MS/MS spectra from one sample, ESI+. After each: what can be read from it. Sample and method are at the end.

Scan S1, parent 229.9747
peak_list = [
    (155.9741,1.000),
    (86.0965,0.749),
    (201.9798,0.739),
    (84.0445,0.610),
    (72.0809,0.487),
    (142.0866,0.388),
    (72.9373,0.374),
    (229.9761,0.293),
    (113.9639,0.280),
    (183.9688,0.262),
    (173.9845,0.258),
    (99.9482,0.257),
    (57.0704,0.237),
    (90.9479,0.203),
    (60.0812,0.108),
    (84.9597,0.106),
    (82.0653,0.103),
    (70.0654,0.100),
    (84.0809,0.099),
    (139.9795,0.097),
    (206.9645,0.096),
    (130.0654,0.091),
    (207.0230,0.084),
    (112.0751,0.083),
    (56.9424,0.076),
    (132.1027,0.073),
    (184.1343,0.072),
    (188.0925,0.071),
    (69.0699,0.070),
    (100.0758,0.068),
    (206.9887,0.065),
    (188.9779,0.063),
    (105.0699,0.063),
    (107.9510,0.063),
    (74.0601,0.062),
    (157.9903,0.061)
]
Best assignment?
Probably not a sample metabolite as such: iron adduct ion, FeC6H8NO5+. Estimated probability 0.84. tR 0.4 min.

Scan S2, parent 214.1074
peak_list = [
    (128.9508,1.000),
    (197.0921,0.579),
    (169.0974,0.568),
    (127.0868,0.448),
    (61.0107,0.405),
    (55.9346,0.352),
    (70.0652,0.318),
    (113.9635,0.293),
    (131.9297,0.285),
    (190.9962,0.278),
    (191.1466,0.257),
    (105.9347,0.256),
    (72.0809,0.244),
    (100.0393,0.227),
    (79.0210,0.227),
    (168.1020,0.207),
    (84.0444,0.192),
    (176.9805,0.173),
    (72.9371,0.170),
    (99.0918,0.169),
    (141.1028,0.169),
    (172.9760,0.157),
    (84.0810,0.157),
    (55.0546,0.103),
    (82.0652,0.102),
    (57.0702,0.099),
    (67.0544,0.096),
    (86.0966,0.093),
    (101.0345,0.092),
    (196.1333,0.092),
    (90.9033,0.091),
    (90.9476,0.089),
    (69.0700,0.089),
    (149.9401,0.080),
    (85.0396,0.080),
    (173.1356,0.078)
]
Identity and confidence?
Tentative composition C10H16NO4+. The call may need more than this one scan. Much of the strong signal is not assigned to this ion. tR 0.5 min.

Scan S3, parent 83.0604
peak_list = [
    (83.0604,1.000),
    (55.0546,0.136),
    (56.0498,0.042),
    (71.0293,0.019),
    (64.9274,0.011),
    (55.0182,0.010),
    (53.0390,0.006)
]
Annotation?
C4H7N2+; most likely C4H6N2 as [M+H]+. No structure assigned. tR 0.4 min.

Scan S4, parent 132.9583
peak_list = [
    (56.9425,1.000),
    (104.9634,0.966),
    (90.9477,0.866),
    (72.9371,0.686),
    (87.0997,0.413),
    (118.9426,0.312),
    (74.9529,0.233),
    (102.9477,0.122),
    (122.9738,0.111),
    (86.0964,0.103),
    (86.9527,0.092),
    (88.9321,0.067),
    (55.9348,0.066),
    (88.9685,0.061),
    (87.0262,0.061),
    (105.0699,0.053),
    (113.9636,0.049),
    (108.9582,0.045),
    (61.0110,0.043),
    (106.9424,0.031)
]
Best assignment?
Likely inorganic or metal-containing ion. Estimated probability 0.80. tR 0.3 min.

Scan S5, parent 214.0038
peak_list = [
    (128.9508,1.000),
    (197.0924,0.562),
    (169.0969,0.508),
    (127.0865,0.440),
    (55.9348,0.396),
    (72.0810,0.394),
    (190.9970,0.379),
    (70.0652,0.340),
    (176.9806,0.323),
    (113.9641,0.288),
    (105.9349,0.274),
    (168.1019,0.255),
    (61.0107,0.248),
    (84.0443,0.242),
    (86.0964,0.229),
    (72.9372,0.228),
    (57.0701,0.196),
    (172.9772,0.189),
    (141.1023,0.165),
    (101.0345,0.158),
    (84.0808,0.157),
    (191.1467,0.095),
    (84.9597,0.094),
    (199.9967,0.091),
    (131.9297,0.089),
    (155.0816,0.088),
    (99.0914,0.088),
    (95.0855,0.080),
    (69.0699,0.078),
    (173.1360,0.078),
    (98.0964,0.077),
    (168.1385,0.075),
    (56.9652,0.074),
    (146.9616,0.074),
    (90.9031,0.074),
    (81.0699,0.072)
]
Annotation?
Probably not a sample metabolite as such: iron adduct ion, FeC6H10N2O3+. Estimated probability 0.77. tR 0.4 min.

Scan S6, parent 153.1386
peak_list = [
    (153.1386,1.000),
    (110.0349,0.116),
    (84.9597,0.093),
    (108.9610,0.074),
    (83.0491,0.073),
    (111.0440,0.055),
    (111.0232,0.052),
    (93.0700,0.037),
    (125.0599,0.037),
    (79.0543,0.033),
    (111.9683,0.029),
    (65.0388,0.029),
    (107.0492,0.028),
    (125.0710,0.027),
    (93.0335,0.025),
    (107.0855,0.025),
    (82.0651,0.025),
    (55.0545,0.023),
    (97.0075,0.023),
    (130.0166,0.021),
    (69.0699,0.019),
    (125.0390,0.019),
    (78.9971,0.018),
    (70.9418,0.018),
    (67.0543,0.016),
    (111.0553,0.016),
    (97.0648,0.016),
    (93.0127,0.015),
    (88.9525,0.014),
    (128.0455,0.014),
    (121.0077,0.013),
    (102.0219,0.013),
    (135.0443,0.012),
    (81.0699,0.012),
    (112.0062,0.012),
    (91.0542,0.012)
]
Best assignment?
Tentative composition C9H17N2+. tR 0.3 min.

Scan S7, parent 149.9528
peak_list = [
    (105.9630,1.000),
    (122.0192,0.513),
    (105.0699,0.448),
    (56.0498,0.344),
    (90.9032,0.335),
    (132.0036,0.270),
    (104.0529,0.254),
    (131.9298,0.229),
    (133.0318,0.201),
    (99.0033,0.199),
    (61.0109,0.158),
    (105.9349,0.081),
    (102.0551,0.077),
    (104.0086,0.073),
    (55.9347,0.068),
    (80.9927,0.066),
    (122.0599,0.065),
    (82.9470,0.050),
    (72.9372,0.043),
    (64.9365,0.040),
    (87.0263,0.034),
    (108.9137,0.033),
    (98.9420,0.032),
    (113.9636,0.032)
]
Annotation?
Losses from the precursor: CO2 to 105.9630. No formula scored well. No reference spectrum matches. tR 0.5 min.

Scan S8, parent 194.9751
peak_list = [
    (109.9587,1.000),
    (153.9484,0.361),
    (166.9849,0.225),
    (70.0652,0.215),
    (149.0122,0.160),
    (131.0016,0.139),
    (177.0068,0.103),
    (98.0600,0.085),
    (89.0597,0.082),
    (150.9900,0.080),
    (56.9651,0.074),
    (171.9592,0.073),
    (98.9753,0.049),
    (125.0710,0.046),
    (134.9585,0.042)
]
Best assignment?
No formula scored well. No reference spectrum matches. tR 0.5 min.

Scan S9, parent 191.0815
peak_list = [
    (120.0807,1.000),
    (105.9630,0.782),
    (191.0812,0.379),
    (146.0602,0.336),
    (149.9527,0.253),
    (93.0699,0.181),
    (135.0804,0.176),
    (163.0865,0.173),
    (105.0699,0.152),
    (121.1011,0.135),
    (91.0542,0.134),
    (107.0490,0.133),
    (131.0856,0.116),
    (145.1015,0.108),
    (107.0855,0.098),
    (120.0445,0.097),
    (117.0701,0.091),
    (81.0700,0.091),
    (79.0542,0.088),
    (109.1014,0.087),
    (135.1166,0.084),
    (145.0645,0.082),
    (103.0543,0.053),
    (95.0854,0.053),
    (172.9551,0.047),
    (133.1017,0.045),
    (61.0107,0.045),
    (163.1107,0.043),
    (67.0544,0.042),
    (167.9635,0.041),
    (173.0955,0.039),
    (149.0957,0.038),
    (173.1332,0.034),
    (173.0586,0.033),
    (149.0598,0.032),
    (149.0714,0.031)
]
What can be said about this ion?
C10H11N2O2+; most likely C10H10N2O2 as [M+H]+. No structure assigned. Estimated probability 0.89. tR 0.1 min.
Assigned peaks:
67.0544: C5H7+
79.0542: C6H7+
81.0700: C6H9+
91.0542: C7H7+
93.0699: C7H9+
95.0854: C7H11+
103.0543: C8H7+
105.0699: C8H9+
107.0490: C7H7O+
107.0855: C8H11+
117.0701: C9H9+
120.0445: C7H6NO+
120.0807: C8H10N+
135.0804: C9H11O+
146.0602: C9H8NO+
163.0865: C9H11N2O+
191.0812: precursor

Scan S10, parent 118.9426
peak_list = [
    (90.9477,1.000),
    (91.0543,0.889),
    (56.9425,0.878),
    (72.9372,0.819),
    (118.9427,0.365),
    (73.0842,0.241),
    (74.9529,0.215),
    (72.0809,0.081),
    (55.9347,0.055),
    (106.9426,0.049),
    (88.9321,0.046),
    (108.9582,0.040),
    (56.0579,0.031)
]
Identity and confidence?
Likely inorganic or metal-containing ion. Estimated probability 0.80. tR 0.4 min.

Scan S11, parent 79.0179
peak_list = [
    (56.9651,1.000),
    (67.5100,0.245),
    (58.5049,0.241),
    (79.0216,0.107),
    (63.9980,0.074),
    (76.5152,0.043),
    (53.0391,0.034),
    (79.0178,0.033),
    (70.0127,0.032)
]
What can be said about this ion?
Composition C5H3O+; not identified further. Another ion of the same compound would help confirm this. Much of the strong signal is not assigned to this ion. tR 0.5 min.

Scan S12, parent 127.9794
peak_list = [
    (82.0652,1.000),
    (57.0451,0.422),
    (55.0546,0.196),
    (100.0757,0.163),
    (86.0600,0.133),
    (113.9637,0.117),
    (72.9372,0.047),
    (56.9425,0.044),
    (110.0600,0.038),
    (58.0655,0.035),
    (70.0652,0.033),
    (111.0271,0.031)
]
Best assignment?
No formula scored well. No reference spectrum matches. tR 0.3 min.

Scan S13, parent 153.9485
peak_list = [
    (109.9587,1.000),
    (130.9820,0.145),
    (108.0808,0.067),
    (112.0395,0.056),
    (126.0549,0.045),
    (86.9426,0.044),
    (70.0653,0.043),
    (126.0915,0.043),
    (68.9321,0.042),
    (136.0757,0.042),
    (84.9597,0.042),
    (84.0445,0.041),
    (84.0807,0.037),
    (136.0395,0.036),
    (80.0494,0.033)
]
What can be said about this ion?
Losses from the precursor: CO2 to 109.9587. No formula scored well. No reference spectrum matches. tR 0.2 min.

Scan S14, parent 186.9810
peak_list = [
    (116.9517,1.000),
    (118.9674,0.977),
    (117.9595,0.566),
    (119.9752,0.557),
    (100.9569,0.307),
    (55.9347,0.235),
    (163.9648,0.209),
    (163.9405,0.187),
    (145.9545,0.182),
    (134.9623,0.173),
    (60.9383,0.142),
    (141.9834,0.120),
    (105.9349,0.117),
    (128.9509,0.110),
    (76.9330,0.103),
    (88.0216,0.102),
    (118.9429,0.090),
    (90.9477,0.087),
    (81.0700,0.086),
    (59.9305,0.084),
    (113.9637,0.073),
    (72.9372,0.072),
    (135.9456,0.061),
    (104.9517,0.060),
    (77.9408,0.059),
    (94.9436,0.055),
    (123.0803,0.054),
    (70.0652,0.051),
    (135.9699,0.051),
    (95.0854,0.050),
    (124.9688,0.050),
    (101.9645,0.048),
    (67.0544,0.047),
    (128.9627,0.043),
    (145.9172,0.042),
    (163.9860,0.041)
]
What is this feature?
Likely inorganic or metal-containing ion. Estimated probability 0.80. tR 0.8 min.

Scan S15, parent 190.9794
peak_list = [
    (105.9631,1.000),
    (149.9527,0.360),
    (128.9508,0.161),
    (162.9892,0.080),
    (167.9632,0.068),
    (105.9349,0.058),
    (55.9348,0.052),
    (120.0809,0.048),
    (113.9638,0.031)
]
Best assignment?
Likely inorganic or metal-containing ion. Estimated probability 0.80. tR 0.3 min.

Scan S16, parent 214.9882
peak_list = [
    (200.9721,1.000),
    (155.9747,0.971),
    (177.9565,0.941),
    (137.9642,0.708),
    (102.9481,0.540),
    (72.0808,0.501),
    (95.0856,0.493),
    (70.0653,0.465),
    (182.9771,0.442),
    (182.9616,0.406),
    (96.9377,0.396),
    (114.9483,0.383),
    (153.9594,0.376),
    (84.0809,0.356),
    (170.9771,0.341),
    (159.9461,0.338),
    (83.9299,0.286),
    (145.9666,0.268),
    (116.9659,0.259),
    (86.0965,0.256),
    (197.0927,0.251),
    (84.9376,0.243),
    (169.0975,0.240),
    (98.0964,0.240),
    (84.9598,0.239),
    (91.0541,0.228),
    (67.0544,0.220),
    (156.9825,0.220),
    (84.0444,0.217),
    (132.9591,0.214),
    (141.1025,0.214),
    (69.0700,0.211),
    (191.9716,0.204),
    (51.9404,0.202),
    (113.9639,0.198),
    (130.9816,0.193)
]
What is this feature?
Likely inorganic or metal-containing ion. Estimated probability 0.80. tR 0.3 min.

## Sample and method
MS platform: Q Exactive
Study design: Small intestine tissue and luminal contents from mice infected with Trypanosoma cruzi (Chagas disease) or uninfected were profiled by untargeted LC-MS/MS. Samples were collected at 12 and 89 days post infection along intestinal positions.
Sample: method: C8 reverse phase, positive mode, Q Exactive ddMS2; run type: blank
Dataset: Mice GIMap Small-Intestine Positive
